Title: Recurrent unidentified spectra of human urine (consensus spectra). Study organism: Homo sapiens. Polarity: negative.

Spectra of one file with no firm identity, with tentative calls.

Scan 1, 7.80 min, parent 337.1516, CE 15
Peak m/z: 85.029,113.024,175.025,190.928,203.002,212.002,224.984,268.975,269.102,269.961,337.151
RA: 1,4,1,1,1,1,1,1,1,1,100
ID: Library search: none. Formula: undetermined. Fragments with one fitting formula: 113.024 C5H5O3-, 85.029 C4H5O2-. Often a marker: 113.024 (hexuronic acid or hexose fragment); isomers are possible.

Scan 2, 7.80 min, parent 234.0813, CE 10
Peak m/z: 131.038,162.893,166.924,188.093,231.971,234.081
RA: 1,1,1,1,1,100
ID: Composition C9H16NO4S-; not identified further. This scan alone may not settle the call.

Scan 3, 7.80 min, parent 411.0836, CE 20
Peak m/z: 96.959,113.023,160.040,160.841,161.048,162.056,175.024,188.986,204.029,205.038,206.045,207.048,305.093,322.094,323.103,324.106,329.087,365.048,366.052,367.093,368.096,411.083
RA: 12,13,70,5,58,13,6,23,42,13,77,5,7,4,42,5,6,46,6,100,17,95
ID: Ion C20H15N2O8-, likely [M-H]- of C20H16N2O8; structure open.
Assigned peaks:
113.023 = C5H5O3-
160.040 = C9H6NO2-
161.048 = C9H7NO2-•
162.056 = C9H8NO2-
175.024 = C6H7O6-
204.029 = C10H6NO4-
205.038 = C10H7NO4-•
206.045 = C10H8NO4-
305.093 = C18H13N2O3-
323.103 = C18H15N2O4-
367.093 = C19H15N2O6-
411.083 = C20H15N2O8- precursor

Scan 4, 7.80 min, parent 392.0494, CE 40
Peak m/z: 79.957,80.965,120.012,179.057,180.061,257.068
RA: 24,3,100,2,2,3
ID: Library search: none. Ranked ion formulas (unconfirmed): C14H18NO8S2- 0.39.

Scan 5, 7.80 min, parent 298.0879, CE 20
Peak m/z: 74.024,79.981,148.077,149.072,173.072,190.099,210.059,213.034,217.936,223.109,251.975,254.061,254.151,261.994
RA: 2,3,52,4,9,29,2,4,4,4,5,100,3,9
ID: Ion C12H16N3O4S-, likely [M-H]- of C12H17N3O4S; structure open.
Assigned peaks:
148.077 = C9H10NO-
173.072 = C10H9N2O-
190.099 = C10H12N3O-
223.109 = C11H15N2O3-
254.061 = C10H12N3O3S-

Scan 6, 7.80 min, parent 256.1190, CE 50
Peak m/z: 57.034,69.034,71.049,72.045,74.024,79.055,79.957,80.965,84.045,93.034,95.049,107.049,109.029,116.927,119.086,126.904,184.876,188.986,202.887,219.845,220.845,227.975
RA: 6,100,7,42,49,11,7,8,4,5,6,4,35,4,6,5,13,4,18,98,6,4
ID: Ion C12H18NO5-, likely [M-H]- of C12H19NO5; structure open.
Assigned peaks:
57.034 = C3H5O-
69.034 = C4H5O-
71.049 = C4H7O-
72.045 = C3H6NO-
74.024 = C2H4NO2-
79.055 = C6H7-
84.045 = C4H6NO-
93.034 = C6H5O-
95.049 = C6H7O-
109.029 = C6H5O2-
119.086 = C9H11-
Candidates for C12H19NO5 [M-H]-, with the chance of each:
13% CCC(=O)NC1C=CC(CC(=O)OC)OC1CO
87% something else

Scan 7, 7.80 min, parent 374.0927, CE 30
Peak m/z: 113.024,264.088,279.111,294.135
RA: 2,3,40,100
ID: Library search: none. Ranked ion formulas (unconfirmed): C15H20NO8S- 0.52; C15H22NO6P2- 0.15. Top candidate: [M-H]- of C15H21NO8S. Losses from the precursor: SO3 to 294.135.

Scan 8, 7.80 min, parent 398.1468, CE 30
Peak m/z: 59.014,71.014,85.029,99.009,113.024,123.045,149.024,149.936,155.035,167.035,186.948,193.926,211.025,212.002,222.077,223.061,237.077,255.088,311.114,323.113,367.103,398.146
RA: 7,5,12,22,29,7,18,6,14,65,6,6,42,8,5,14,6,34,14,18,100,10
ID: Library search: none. Ranked ion formulas (unconfirmed): C18H24NO9- 0.60; C19H28NO4S2- 0.13. Assuming C18H24NO9-: main product ions: 367.103 C17H19O9-, 323.113 C16H19O7-, 311.114 C15H19O7-, 255.088 C12H15O6-, 237.077 C12H13O5-, 223.061 C11H11O5-, 222.077 C11H12NO4-, 211.025 C9H7O6-, 167.035 C8H7O4-, 155.035 C7H7O4-, 149.024 C8H5O3-, 123.045 C7H7O2-, 113.024 C5H5O3-, 99.009 C4H3O3-, 85.029 C4H5O2-, 71.014 C3H3O2-, 59.014 C2H3O2-. Losses from the precursor: CH5N to 367.103, C2H5NO2 to 323.113.

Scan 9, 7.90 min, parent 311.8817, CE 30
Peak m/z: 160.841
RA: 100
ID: Reads as inorganic or metal-containing ion.

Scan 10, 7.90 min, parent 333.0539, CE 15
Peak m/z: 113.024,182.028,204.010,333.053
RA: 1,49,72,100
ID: Ion formula probably C17H14ClO5-. Another ion of the same compound would help confirm this. Much of the strong signal is not assigned to this ion.

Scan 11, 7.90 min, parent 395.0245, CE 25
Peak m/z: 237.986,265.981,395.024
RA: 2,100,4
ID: Reads as inorganic or metal-containing ion.

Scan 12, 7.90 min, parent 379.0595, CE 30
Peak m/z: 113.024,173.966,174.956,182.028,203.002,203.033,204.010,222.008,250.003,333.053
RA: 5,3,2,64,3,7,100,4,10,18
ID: Ion formula probably C18H16ClO7-. This scan alone may not settle the call. Much of the strong signal is not assigned to this ion.

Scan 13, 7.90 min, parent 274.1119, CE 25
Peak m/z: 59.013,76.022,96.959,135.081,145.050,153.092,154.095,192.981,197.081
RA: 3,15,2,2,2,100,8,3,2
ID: Ion formula probably C12H20NO4S-.
Assigned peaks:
76.022 = C2H6NS-
153.092 = C9H13O2-

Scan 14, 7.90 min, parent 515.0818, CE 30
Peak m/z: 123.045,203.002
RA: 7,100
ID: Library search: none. Ranked ion formulas (unconfirmed): C20H23N2O10S2- 0.22.

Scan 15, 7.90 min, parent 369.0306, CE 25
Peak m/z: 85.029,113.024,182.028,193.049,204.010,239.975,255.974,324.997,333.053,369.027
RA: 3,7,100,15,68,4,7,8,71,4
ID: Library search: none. Formula: undetermined. Losses from the precursor: HCl to 333.053. Fragments with one fitting formula: 113.024 C5H5O3-.

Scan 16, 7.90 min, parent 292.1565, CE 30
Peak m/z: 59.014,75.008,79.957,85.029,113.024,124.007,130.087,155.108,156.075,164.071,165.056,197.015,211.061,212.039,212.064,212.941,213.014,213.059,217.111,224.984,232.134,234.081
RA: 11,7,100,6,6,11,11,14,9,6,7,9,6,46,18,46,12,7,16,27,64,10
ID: Ion formula probably C16H22NO4-. Much of the strong signal is not assigned to this ion.

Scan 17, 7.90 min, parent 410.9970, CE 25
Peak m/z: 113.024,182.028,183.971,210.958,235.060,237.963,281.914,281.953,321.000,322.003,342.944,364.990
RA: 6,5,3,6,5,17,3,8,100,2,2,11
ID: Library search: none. Ranked ion formulas (unconfirmed): C15H11N2O8S2- 0.84. Assuming C15H11N2O8S2-: assigned ions: 364.990 C14H9N2O6S2-, 321.000 C13H9N2O4S2-, 235.060 C12H11O5-, 113.024 C5H5O3-. Losses from the precursor: CH2O2 to 364.990.

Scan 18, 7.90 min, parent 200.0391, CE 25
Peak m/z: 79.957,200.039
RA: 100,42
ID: Ion C8H10NO3S-, likely [M-H]- of C8H11NO3S; structure open.

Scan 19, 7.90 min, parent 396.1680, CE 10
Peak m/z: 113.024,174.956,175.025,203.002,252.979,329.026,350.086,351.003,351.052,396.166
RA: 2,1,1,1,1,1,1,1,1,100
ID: Ion formula probably C19H26NO8-.

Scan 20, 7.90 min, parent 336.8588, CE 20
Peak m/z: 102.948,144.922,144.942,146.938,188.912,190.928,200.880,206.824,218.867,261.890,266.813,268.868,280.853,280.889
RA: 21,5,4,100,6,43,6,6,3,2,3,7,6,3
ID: Reads as inorganic or metal-containing ion.

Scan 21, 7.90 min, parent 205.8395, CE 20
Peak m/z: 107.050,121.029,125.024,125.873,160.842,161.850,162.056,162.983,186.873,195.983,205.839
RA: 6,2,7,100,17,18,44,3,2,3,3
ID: Reads as inorganic or metal-containing ion.

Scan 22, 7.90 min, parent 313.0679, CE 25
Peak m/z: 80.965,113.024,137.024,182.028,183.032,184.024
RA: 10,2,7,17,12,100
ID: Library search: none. Ranked ion formulas (unconfirmed): C16H13N2O3S- 0.09. Losses from the precursor: C5H7NO3 to 184.024.
